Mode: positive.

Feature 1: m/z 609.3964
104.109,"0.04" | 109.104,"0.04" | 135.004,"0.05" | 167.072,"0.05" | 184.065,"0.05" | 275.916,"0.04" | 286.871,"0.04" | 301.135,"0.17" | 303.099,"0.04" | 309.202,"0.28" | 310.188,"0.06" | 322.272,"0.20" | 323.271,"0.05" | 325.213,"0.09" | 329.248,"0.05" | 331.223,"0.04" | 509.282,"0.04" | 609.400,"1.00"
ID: Tentative composition C34H57O9+. This scan alone may not settle the call. It comes off at 405 s.

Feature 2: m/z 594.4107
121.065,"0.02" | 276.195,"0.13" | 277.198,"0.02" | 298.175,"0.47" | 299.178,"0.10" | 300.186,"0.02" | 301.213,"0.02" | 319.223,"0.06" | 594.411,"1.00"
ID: Tentative formulas, best first: C37H56NO5+, score 0.49. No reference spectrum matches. It comes off at 451 s.

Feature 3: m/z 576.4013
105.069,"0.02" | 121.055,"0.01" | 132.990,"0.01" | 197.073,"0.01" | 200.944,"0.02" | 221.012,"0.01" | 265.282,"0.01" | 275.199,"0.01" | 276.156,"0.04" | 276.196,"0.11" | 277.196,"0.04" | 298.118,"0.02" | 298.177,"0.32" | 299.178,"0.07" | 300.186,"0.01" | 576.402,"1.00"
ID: Tentative formulas, best first: C30H59NO7P+, score 0.66. Top candidate: [M+H]+ of C30H58NO7P. Under C30H59NO7P+: peaks explained: 298.118 C14H21NO4P+, 277.196 C21H25+, 276.196 C17H26NO2+, 276.156 C16H22NO3+, 105.069 C8H9+. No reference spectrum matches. It comes off at 493 s.

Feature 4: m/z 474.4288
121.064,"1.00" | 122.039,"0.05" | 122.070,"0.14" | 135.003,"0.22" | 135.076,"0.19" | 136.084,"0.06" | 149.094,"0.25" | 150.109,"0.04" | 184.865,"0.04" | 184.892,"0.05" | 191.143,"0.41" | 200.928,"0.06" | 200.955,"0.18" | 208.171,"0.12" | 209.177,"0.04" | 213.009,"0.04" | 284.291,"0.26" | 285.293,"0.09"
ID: Tentative formulas, best first: C31H56NO2+, score 0.49. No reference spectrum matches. It comes off at 538 s.

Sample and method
Source given for the study: animalia
MS platform: maXis
Preparation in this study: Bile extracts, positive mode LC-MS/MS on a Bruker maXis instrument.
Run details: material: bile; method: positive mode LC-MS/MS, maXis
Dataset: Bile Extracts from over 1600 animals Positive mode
Keywords: Bile Acids, Animals, Bile Salts
